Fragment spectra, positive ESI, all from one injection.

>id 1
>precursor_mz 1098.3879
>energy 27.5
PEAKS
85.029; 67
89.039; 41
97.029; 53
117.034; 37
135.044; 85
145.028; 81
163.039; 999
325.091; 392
Low-mass fragments fit 97.029 C5H5O2+, 85.029 C4H5O2+. No formula scored well. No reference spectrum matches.

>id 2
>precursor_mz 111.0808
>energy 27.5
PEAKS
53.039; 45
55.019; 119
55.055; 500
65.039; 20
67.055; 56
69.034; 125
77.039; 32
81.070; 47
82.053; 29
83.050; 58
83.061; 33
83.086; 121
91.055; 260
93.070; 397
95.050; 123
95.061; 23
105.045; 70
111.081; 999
Likely formula C7H10O ([M+H]+, ion C7H11O+). (p = 0.85).
Peak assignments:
53.039: C4H5+ loss of C3H6O
55.019: C3H3O+ loss of C4H8
55.055: C4H7+ loss of C3H4O
67.055: C5H7+ loss of C2H4O
69.034: C4H5O+ loss of C3H6
77.039: C6H5+ loss of CH6O
81.070: C6H9+ loss of CH2O
83.050: C5H7O+ loss of C2H4
83.086: C6H11+ loss of CO
93.070: C7H9+ loss of H2O
95.050: C6H7O+ loss of CH4
111.081: C7H11O+ (precursor)

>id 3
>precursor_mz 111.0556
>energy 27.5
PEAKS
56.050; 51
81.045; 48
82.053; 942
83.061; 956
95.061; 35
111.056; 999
Likely Imidazole-4-acetaldehyde, O=CCc1c[nH]cn1 (C5H6N2O, [M+H]+). (p = 0.82).
Chance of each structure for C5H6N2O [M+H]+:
Imidazole-4-acetaldehyde, O=CCc1c[nH]cn1 (82%)
other (18%)
Peak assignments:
56.050: C3H6N+ loss of C2HNO
81.045: C4H5N2+ loss of CH2O
83.061: C4H7N2+ loss of CO
111.056: C5H7N2O+ (precursor)

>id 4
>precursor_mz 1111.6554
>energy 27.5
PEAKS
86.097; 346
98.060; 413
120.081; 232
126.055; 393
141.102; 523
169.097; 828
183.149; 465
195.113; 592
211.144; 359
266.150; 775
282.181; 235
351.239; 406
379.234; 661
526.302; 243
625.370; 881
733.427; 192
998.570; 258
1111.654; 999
Low-mass fragments fit 169.097 C8H13N2O2+, 141.102 C7H13N2O+, 126.055 C6H8NO2+, 120.081 C8H10N+, 98.060 C5H8NO+, 86.097 C5H12N+. Commonly read as 120.081 (phenylalanine immonium), 86.097 (leucine or isoleucine immonium), though other structures fit. No formula scored well. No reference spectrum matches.

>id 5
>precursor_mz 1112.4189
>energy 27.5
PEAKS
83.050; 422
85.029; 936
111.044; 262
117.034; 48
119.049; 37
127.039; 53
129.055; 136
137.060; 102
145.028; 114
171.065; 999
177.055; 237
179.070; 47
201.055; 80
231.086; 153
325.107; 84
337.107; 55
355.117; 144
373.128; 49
Low-mass fragments fit 129.055 C6H9O3+, 127.039 C6H7O3+, 111.044 C6H7O2+, 85.029 C4H5O2+, 83.050 C5H7O+. No formula scored well. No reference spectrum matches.

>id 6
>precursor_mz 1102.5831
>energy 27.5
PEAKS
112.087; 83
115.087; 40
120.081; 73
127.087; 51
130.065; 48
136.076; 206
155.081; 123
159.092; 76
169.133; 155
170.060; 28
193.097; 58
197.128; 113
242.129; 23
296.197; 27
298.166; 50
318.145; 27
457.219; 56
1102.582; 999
Low-mass fragments fit 169.133 C9H17N2O+, 159.092 C10H11N2+, 155.081 C7H11N2O2+, 136.076 C8H10NO+, 130.065 C9H8N+, 127.087 C6H11N2O+, 120.081 C8H10N+, 115.087 C5H11N2O+, 112.087 C5H10N3+. Commonly read as 159.092 (tryptophan immonium), 136.076 (tyrosine immonium), 130.065 (indole methylene), though other structures fit. No formula scored well. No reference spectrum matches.

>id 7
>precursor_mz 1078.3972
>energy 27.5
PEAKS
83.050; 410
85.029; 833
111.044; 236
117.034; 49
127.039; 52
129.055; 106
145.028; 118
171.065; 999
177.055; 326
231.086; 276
Low-mass fragments fit 129.055 C6H9O3+, 127.039 C6H7O3+, 111.044 C6H7O2+, 85.029 C4H5O2+, 83.050 C5H7O+. No formula scored well. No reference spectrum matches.

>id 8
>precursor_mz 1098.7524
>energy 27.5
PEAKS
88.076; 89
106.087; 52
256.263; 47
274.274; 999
Low-mass fragments fit 106.087 C4H12NO2+, 88.076 C4H10NO+. No formula scored well. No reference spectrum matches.

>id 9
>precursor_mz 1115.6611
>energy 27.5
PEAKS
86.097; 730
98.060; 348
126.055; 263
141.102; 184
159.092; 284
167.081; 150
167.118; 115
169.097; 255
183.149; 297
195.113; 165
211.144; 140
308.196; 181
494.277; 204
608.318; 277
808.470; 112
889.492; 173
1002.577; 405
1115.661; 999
Low-mass fragments fit 169.097 C8H13N2O2+, 167.118 C9H15N2O+, 167.081 C8H11N2O2+, 159.092 C10H11N2+, 141.102 C7H13N2O+, 126.055 C6H8NO2+, 98.060 C5H8NO+, 86.097 C5H12N+. Commonly read as 159.092 (tryptophan immonium), 86.097 (leucine or isoleucine immonium), though other structures fit. No formula scored well. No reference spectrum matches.

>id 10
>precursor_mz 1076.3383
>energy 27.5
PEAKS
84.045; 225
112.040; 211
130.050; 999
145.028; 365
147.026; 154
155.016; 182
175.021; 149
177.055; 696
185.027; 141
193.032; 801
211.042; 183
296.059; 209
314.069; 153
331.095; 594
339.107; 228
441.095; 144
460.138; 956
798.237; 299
Low-mass fragments fit 130.050 C5H8NO3+, 112.040 C5H6NO2+, 84.045 C4H6NO+. Commonly read as 84.045 (glutamate or glutamine fragment), though other structures fit. No formula scored well. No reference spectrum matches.

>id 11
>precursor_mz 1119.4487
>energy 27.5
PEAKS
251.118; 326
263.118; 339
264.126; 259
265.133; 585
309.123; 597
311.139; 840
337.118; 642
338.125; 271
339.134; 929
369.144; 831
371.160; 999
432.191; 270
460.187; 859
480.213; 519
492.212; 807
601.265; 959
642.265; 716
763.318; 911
No formula scored well. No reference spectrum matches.

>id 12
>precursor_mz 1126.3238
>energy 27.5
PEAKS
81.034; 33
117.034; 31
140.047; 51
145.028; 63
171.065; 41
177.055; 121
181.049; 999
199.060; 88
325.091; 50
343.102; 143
Best ion formula, uncertain: C49H60NO29+. (p = 0.53).
Peak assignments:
145.028: C9H5O2+
171.065: C8H11O4+
177.055: C10H9O3+
181.049: C9H9O4+
199.060: C9H11O5+
325.091: C15H17O8+
343.102: C15H19O9+

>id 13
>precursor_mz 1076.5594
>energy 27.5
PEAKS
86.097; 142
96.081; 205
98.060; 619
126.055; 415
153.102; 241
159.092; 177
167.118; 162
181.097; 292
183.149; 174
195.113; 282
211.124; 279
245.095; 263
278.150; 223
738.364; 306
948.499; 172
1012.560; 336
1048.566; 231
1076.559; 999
Mass differences fit CO to 1048.566. Low-mass fragments fit 167.118 C9H15N2O+, 159.092 C10H11N2+, 153.102 C8H13N2O+, 126.055 C6H8NO2+, 98.060 C5H8NO+, 96.081 C6H10N+, 86.097 C5H12N+. Commonly read as 159.092 (tryptophan immonium), 86.097 (leucine or isoleucine immonium), though other structures fit. No formula scored well. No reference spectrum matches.

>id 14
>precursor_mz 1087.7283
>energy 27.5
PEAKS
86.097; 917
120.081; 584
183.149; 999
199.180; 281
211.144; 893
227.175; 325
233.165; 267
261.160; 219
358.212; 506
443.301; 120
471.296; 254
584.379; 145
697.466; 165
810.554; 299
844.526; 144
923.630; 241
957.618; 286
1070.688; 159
Low-mass fragments fit 120.081 C8H10N+, 86.097 C5H12N+. Commonly read as 120.081 (phenylalanine immonium), 86.097 (leucine or isoleucine immonium), though other structures fit. No formula scored well. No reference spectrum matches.

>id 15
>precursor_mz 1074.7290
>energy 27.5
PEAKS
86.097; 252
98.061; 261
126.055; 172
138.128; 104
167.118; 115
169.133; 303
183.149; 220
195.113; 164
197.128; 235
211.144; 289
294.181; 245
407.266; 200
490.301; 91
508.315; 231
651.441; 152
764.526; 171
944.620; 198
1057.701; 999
Low-mass fragments fit 169.133 C9H17N2O+, 167.118 C9H15N2O+, 138.128 C9H16N+, 126.055 C6H8NO2+, 98.061 C5H8NO+, 86.097 C5H12N+. Commonly read as 86.097 (leucine or isoleucine immonium), though other structures fit. No formula scored well. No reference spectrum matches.

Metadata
Source given for the study: Leonurus japonicus
MS platform: Q Exactive
Title: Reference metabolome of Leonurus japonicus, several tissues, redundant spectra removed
